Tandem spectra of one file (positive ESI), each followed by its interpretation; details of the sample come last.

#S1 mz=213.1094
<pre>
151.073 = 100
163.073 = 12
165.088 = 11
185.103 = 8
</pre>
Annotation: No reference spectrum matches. Candidate ion formulas, none certain: C9H18NaO4+, score 0.09. Retention time: 160 s.

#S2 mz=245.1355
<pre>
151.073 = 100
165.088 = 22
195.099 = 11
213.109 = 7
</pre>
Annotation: Tentative composition C8H17N6O3+. A better scan would help confirm this. Retention time: 162 s.
Possible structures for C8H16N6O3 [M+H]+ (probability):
  COCNc1nc(NCO)nc(NCOC)n1, p=0.25
  COCN(COC)c1nc(N)nc(NCO)n1, p=0.11
  other, p=0.64
Annotated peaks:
  213.109 = C7H13N6O2+ (CH4O lost)
  195.099 = C7H11N6O+ (CH6O2 lost)
  165.088 = C6H9N6+ (C2H8O3 lost)

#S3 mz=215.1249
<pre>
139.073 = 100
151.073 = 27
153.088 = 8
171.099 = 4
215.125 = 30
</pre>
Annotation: [M+H]+ of C7H14N6O2; a weak lead is 2-N,4-N-bis(methoxymethyl)-1,3,5-triazine-2,4,6-triamine, COCNc1nc(N)nc(NCOC)n1 or something close to it. Retention time: 166 s.
Possible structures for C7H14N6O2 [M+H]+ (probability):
  2-N,2-N-bis(methoxymethyl)-1,3,5-triazine-2,4,6-triamine, COCN(COC)c1nc(N)nc(N)n1, p=0.30
  2-N,4-N-bis(methoxymethyl)-1,3,5-triazine-2,4,6-triamine, COCNc1nc(N)nc(NCOC)n1, p=0.30
  other, p=0.40

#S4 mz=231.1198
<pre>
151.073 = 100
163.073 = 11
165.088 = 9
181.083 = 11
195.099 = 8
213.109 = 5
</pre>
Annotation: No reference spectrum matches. No confident formula. Retention time: 167 s.

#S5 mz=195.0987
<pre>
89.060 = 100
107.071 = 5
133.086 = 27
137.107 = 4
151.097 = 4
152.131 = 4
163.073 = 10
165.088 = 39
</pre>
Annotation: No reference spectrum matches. No confident formula. Mass differences fit CH2O to 165.088. Low-mass fragments fit 133.086 C6H13O3+, 107.071 C4H11O3+, 89.060 C4H9O2+. Retention time: 168 s.

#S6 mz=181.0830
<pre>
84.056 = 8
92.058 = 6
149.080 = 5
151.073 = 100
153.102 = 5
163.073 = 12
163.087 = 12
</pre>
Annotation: Tentative composition C8H14NaO3+. Possibly formed in the source. Retention time: 170 s.
Annotated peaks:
  163.073 = C8H12NaO2+ (H2O lost)
  151.073 = C7H12NaO2+ (CH2O lost)

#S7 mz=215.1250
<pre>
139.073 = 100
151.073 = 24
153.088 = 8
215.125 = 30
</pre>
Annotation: [M+H]+ of C7H14N6O2; a weak lead is 2-N,4-N-bis(methoxymethyl)-1,3,5-triazine-2,4,6-triamine, COCNc1nc(N)nc(NCOC)n1 or something close to it. Retention time: 172 s.
Possible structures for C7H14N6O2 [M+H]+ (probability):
  2-N,2-N-bis(methoxymethyl)-1,3,5-triazine-2,4,6-triamine, COCN(COC)c1nc(N)nc(N)n1, p=0.30
  2-N,4-N-bis(methoxymethyl)-1,3,5-triazine-2,4,6-triamine, COCNc1nc(N)nc(NCOC)n1, p=0.30
  other, p=0.40

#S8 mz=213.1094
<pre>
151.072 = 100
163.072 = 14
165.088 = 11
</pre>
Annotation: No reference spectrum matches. No confident formula. Retention time: 172 s.

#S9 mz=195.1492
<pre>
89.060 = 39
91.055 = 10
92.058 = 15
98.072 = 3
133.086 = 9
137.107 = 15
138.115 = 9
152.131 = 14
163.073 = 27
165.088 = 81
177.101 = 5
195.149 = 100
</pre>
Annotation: Tentative composition C11H19N2O+. Another ion of the same compound would help confirm this. Retention time: 173 s.

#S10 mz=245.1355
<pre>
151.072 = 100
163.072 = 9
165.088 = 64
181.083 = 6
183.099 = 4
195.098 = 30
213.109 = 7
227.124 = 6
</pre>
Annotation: Tentative composition C8H17N6O3+. Retention time: 173 s.
Possible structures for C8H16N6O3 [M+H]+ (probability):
  COCNc1nc(NCO)nc(NCOC)n1, p=0.30
  COCN(COC)c1nc(N)nc(NCO)n1, p=0.18
  other, p=0.52
Annotated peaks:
  227.124 = C8H15N6O2+ (H2O lost)
  213.109 = C7H13N6O2+ (CH4O lost)
  195.098 = C7H11N6O+ (CH6O2 lost)
  183.099 = C6H11N6O+ (C2H6O2 lost)
  181.083 = C6H9N6O+ (C2H8O2 lost)
  165.088 = C6H9N6+ (C2H8O3 lost)
  163.072 = C6H7N6+ (C2H10O3 lost)

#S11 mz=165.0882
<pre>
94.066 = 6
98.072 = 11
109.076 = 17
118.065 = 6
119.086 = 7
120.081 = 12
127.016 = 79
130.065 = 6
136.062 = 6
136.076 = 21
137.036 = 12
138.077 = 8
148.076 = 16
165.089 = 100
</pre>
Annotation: The ion is C6H9N6+. A better scan would help confirm this. Retention time: 174 s.

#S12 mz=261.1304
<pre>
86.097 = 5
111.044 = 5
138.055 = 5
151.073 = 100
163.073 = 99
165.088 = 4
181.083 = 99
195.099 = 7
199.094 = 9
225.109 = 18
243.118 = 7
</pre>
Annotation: [M+Na]+ of C10H22O6; a weak lead is pentaethylene glycol, OCCOCCOCCOCCOCCO or something close to it. Another ion of the same compound would help confirm this. Retention time: 175 s.
Annotated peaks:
  199.094 = C8H16NaO4+ (C2H6O2 lost)
  111.044 = C6H7O2+ (C4H15NaO4 lost)

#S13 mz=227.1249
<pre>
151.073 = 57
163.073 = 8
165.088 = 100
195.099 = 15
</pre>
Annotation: Tentative composition C8H15N6O2+. Another ion of the same compound would help confirm this. Retention time: 175 s.
Annotated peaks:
  195.099 = C7H11N6O+ (CH4O lost)
  165.088 = C6H9N6+ (C2H6O2 lost)
  163.073 = C6H7N6+ (C2H8O2 lost)

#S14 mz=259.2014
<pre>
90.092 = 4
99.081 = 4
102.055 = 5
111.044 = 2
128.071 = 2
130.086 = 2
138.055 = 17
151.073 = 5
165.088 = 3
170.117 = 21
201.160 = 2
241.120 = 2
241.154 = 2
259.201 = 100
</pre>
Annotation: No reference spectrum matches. No confident formula. Low-mass fragments fit 170.117 C9H16NO2+, 130.086 C6H12NO2+, 128.071 C6H10NO2+, 102.055 C4H8NO2+, 99.081 C6H11O+, 90.092 C4H12NO+. Retention time: 176 s.

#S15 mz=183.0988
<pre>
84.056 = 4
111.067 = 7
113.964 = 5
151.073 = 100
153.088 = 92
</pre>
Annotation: Tentative composition C6H11N6O+. Another ion of the same compound would help confirm this. Retention time: 177 s.
Annotated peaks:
  111.067 = C4H7N4+ (C2H4N2O lost)
  84.056 = C3H6N3+ (C3H5N3O lost)

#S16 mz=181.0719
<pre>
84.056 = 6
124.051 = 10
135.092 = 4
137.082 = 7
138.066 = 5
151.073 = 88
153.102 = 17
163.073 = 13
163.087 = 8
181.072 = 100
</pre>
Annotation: C7H9N4O2+; most likely C7H8N4O2 as [M+H]+. No structure assigned. Retention time: 177 s.

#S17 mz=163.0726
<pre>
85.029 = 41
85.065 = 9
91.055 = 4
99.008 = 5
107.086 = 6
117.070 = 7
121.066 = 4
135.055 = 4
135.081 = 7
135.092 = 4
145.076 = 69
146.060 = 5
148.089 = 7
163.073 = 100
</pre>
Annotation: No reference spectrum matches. No confident formula. Low-mass fragments fit 107.086 C8H11+, 91.055 C7H7+. Retention time: 178 s.

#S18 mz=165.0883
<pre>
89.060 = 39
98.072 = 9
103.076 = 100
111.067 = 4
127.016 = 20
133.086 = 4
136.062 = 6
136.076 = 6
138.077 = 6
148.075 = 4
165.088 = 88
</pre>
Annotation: The ion is C6H9N6+. A better scan would help confirm this. Some main peaks are unassigned, so the spectrum may be mixed. Retention time: 180 s.

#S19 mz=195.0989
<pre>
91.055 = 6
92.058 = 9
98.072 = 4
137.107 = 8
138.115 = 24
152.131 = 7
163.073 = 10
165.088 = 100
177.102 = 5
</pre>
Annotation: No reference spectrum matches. Candidate ion formulas, none certain: C7H11N6O+, score 0.12. Mass differences fit CH2O to 165.088. Low-mass fragments fit 137.107 C8H13N2+. Retention time: 180 s.

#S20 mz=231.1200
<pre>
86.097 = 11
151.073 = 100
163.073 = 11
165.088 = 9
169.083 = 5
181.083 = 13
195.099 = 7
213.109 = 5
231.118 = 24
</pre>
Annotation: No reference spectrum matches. No confident formula. Retention time: 181 s.

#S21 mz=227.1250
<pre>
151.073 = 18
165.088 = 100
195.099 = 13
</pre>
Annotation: Tentative composition C8H15N6O2+. Another ion of the same compound would help confirm this. Retention time: 181 s.
Annotated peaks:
  195.099 = C7H11N6O+ (CH4O lost)
  165.088 = C6H9N6+ (C2H6O2 lost)

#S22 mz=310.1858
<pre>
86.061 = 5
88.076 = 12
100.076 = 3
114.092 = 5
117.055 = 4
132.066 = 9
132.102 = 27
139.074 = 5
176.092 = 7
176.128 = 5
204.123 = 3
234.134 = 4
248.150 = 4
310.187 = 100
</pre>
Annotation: C13H28NO7+; most likely C13H27NO7 as [M+H]+. No structure assigned. A better scan would help confirm this. Retention time: 181 s.
Possible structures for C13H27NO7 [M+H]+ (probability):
  NCCOCCOCCOCCOCCOCCC(=O)O, p=0.15
  other, p=0.85
Annotated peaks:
  310.187 = precursor
  248.150 = C11H22NO5+ (C2H6O2 lost)
  234.134 = C10H20NO5+ (C3H8O2 lost)
  204.123 = C9H18NO4+ (C4H10O3 lost)
  176.128 = C8H18NO3+ (C5H10O4 lost)
  176.092 = C7H14NO4+ (C6H14O3 lost)
  132.102 = C6H14NO2+ (C7H14O5 lost)
  132.066 = C5H10NO3+ (C8H18O4 lost)
  117.055 = C5H9O3+ (C8H19NO4 lost)
  114.092 = C6H12NO+ (C7H16O6 lost)
  100.076 = C5H10NO+
  88.076 = C4H10NO+
  86.061 = C4H8NO+

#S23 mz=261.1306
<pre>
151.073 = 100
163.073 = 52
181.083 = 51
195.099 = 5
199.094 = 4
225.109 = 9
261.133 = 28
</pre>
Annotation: Tentative composition C10H22NaO6+. Another ion of the same compound would help confirm this. Retention time: 182 s.
Annotated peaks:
  261.133 = precursor
  199.094 = C8H16NaO4+ (C2H6O2 lost)

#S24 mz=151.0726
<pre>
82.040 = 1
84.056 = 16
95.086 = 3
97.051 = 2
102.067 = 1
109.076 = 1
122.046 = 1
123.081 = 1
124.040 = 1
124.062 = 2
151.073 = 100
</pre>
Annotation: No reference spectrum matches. No confident formula. Mass differences fit HCN to 124.062. Low-mass fragments fit 97.051 C3H5N4+, 95.086 C7H11+. Retention time: 182 s.

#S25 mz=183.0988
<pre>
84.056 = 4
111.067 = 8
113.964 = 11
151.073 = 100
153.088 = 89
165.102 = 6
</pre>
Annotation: Tentative composition C6H11N6O+. Another ion of the same compound would help confirm this. Retention time: 183 s.
Annotated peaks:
  111.067 = C4H7N4+ (C2H4N2O lost)
  84.056 = C3H6N3+ (C3H5N3O lost)

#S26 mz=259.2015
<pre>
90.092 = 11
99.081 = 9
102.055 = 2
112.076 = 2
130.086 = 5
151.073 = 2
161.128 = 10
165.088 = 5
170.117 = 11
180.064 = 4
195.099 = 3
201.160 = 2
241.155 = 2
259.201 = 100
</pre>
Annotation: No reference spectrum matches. No confident formula. Low-mass fragments fit 170.117 C9H16NO2+, 161.128 C7H17N2O2+, 130.086 C6H12NO2+, 112.076 C6H10NO+, 102.055 C4H8NO2+, 99.081 C6H11O+. Retention time: 183 s.

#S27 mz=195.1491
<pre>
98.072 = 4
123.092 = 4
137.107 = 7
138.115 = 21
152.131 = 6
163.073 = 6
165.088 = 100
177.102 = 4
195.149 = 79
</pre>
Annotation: Tentative composition C11H19N2O+. This spectrum alone may not be enough to confirm it. Retention time: 185 s.

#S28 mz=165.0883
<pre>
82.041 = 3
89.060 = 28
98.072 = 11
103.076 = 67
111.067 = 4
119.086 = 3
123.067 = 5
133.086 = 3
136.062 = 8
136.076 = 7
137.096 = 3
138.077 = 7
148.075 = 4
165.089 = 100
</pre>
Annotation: The ion is C6H9N6+. A better scan would help confirm this. Retention time: 186 s.

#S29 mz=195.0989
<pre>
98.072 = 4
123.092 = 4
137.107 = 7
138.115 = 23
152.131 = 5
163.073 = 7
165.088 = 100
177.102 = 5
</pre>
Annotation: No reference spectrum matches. Candidate ion formulas, none certain: C7H11N6O+, score 0.35. Mass differences fit CH2O to 165.088. Low-mass fragments fit 137.107 C8H13N2+. Retention time: 186 s.

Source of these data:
Source given for the study: environmental samples
Instrument: Q Exactive
Preparation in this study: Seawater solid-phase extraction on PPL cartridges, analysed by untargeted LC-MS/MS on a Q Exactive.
Material: coastal sea water DOM
Extract: PPL solid-phase extraction
Study: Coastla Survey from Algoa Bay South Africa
